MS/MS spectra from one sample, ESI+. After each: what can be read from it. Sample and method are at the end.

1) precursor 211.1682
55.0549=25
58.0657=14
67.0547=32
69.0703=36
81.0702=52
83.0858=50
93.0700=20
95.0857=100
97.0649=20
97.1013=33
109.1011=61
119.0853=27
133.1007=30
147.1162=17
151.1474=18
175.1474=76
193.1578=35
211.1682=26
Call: Likely the lipid FA 13:1;O (C13H24O3, [M+H-H2O]+). RT = 11.0 min Energy setting: 30.
Fragment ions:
- 55.0549 C4H7+
- 67.0547 C5H7+
- 69.0703 C5H9+
- 81.0702 C6H9+
- 83.0858 C6H11+
- 93.0700 C7H9+
- 95.0857 C7H11+
- 97.0649 C6H9O+
- 97.1013 C7H13+
- 109.1011 C8H13+
- 133.1007 C10H13+
- 147.1162 C11H15+
- 151.1474 C11H19+
- 175.1474 C13H19+
- 193.1578 C13H21O+
- 211.1682 precursor

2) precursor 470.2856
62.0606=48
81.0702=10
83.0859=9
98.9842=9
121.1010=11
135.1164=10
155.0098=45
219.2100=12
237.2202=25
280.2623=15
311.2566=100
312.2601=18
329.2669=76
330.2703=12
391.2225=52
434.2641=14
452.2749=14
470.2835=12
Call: Low-mass fragments fit 135.1164 C10H15+, 121.1010 C9H13+, 83.0859 C6H11+, 81.0702 C6H9+, 62.0606 C2H8NO+. No confident formula. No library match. RT = 10.9 min Energy setting: 30.

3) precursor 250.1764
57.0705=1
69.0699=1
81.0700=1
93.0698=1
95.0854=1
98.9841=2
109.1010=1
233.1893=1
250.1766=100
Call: Ion formula C13H25NNaO2+; adduct and structure open. Likely class: Fatty Acyls. This ion alone may not settle the call. RT = 11.0 min Energy setting: 30.
Fragment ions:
- 57.0705 C4H9+
- 69.0699 C5H9+
- 81.0700 C6H9+
- 93.0698 C7H9+
- 95.0854 C7H11+
- 109.1010 C8H13+
- 250.1766 precursor

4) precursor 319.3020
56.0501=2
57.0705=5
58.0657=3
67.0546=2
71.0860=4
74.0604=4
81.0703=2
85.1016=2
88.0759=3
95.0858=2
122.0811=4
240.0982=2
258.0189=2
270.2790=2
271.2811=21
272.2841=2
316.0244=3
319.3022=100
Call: Best ion formula, uncertain: C18H40NO3+. The selected precursor is its M+1 isotope peak. RT = 10.8 min Energy setting: 30.

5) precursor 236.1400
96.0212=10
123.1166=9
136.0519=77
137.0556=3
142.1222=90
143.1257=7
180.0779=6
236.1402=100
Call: Low-mass fragments fit 142.1222 C8H16NO+, 123.1166 C9H15+. Candidate ion formulas, none certain: C11H23ClNO2+ (79% of fragment height). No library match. RT = 10.9 min Energy setting: 30.

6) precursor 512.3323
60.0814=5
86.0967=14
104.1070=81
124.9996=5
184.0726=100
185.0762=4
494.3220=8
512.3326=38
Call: Tentatively the lipid LPC 16:0;O (C24H50NO8P, [M+H]+). RT = 10.9 min Energy setting: 30.
Fragment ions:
- 60.0814 C3H10N+
- 86.0967 C5H12N+
- 104.1070 C5H14NO+
- 124.9996 C2H6O4P+
- 184.0726 C5H15NO4P+
- 494.3220 C24H49NO7P+
- 512.3326 precursor

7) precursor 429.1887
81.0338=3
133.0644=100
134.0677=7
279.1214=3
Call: Best ion formula, uncertain: C24H29O7+. RT = 10.8 min Energy setting: 30.
Fragment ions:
- 133.0644 C9H9O+

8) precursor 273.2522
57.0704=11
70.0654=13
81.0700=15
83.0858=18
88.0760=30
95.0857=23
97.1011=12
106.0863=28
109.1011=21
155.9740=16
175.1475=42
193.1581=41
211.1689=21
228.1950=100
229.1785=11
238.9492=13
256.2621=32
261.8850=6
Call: Neutral losses: C2H7N to 228.1950. Low-mass fragments fit 106.0863 C4H12NO2+, 97.1011 C7H13+, 88.0760 C4H10NO+, 83.0858 C6H11+, 70.0654 C4H8N+, 57.0704 C4H9+. Candidate ion formulas, none certain: C15H33N2O2+ (57% of fragment height). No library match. RT = 11.0 min Energy setting: 30.

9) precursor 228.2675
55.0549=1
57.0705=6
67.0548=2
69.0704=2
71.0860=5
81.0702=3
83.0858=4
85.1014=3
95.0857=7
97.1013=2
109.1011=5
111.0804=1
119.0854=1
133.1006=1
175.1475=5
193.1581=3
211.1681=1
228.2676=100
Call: Ion formula C15H34N+; adduct and structure open. RT = 10.9 min Energy setting: 30.

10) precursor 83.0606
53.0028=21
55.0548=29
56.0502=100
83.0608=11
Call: Ion C4H7N2+, likely [M+H]+ of C4H6N2; structure open. RT = 10.8 min Energy setting: 30.
Fragment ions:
- 56.0502 C3H6N+
- 83.0608 precursor
Ranked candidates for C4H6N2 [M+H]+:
- Fomepizole, Cc1cn[nH]c1: 0.23
- 4-methylimidazole, Cc1cnc[nH]1: 0.06
- 1-Methylimidazole, Cn1ccnc1: 0.05
- 2-Methylimidazole, Cc1ncc[nH]1: 0.04
- something else: 0.62

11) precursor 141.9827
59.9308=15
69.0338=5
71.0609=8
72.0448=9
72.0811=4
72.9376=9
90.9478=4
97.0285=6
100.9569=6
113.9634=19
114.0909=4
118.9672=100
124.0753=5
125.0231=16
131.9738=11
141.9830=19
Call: Likely inorganic or metal-containing ion. RT = 10.8 min Energy setting: 30.

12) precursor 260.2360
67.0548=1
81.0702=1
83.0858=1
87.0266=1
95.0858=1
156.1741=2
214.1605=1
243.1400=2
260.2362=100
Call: Best ion formula, uncertain: C18H30N+. RT = 10.9 min Energy setting: 30.
Fragment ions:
- 67.0548 C5H7+
- 81.0702 C6H9+
- 83.0858 C6H11+
- 95.0858 C7H11+
- 156.1741 C10H22N+
- 260.2362 precursor

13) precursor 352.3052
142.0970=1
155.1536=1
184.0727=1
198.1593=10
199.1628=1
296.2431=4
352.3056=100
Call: Neutral losses: C4H8 to 296.2431. Low-mass fragments fit 155.1536 C9H19N2+, 142.0970 C6H12N3O+. No confident formula. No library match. RT = 11.0 min Energy setting: 30.

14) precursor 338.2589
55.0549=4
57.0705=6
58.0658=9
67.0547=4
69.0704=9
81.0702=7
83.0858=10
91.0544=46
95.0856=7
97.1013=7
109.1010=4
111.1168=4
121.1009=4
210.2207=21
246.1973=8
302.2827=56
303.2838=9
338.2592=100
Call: Neutral losses: HCl to 302.2827. Low-mass fragments fit 121.1009 C9H13+, 111.1168 C8H15+, 109.1010 C8H13+, 97.1013 C7H13+, 95.0856 C7H11+, 91.0544 C7H7+, 83.0858 C6H11+, 81.0702 C6H9+, 69.0704 C5H9+, 67.0547 C5H7+. Often a marker: 91.0544 (benzyl or tropylium); isomers are possible. No confident formula. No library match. RT = 10.8 min Energy setting: 30.

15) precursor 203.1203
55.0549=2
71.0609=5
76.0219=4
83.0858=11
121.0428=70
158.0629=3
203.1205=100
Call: Ion C9H19N2OS+, likely [M+H]+ of C9H18N2OS; structure open. RT = 11.0 min Energy setting: 30.
Fragment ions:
- 71.0609 C3H7N2+
- 76.0219 C2H6NS+
- 83.0858 C6H11+
- 121.0428 C3H9N2OS+
- 203.1205 precursor

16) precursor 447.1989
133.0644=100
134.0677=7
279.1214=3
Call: Ion C24H31O8+, likely [M+H]+ of C24H30O8; structure open. Likely class: Benzene and substituted derivatives. RT = 10.9 min Energy setting: 30.
Fragment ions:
- 133.0644 C9H9O+

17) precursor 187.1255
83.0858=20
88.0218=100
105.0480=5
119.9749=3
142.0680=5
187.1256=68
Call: Likely 3-cyclohexyl-1,1-dimethylthiourea, CN(C)C(=S)NC1CCCCC1 (C9H18N2S, [M+H]+). RT = 11.0 min Energy setting: 30.
Fragment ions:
- 83.0858 C6H11+ from *C1CCCCC1
- 88.0218 C3H6NS+
- 105.0480 C3H9N2S+
- 142.0680 C7H12NS+
- 187.1256 precursor
Ranked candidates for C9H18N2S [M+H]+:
- 3-cyclohexyl-1,1-dimethylthiourea, CN(C)C(=S)NC1CCCCC1: 0.75
- something else: 0.25

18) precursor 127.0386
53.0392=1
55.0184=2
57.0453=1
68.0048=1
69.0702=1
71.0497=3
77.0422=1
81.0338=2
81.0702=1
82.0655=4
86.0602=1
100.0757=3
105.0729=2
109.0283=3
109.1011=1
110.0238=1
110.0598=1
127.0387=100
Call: Neutral losses: H2O to 109.0283, CH2O2 to 81.0338, C2H2O3 to 53.0392. Low-mass fragments fit 109.0283 C6H5O2+, 81.0338 C5H5O+, 71.0497 C4H7O+, 57.0453 C2H5N2+, 55.0184 C3H3O+. No confident formula. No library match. RT = 11.1 min Energy setting: 30.

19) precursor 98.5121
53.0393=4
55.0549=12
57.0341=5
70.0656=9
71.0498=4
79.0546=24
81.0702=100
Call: No confident formula. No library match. The spectrum may be mixed. RT = 10.8 min Energy setting: 30.

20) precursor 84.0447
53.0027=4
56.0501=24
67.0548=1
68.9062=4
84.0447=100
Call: Neutral losses: CO to 56.0501. No confident formula. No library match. The spectrum may be mixed. RT = 10.9 min Energy setting: 30.

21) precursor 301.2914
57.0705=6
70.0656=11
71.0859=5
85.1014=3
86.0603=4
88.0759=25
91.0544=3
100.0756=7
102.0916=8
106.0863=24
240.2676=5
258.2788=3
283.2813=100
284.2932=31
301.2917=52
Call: Ion formula C18H38NO2+; adduct and structure open. The selected precursor is its M+1 isotope peak. RT = 10.8 min Energy setting: 30.

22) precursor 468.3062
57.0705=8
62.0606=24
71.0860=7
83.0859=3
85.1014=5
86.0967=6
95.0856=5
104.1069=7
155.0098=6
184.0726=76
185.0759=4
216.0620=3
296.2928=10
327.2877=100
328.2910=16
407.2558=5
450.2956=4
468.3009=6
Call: Ion formula C22H47NO7P+; adduct and structure open. RT = 11.1 min Energy setting: 30.

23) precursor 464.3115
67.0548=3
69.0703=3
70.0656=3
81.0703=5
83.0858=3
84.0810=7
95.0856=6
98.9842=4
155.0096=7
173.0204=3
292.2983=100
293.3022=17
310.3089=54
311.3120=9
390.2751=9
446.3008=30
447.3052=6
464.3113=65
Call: Ion formula C23H47NO6P+; adduct and structure open. RT = 11.1 min Energy setting: 30.

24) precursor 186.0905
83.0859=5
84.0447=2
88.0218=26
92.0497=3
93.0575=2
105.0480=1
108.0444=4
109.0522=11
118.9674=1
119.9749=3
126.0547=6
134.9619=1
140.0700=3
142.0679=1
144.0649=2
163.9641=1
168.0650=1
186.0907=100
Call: Ion formula C12H12NO+; adduct and structure open. RT = 11.0 min Energy setting: 30.

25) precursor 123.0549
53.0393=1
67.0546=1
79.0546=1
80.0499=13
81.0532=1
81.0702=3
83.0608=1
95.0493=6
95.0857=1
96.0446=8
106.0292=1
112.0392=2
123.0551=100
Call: [M+H]+ of C6H6N2O; best candidate, uncertain: Nicotinamide, NC(=O)c1cccnc1. Likely class: Pyridines and derivatives. RT = 10.8 min Energy setting: 30.
Fragment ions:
- 53.0393 C4H5+
- 67.0546 C5H7+
- 80.0499 C5H6N+
- 96.0446 C5H6NO+
- 106.0292 C6H4NO+
- 123.0551 precursor
Ranked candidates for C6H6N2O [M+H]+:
- Nicotinamide, NC(=O)c1cccnc1: 0.58
- something else: 0.42

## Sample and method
Source: Homo sapiens
Treatment: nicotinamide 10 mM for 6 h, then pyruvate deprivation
Time: 72 h pyruvate deprivation
Strain: RKO
Method: positive mode, HSS T3 reversed phase
Material: colorectal cancer cells
Run details: genotype: wild-type
Dataset: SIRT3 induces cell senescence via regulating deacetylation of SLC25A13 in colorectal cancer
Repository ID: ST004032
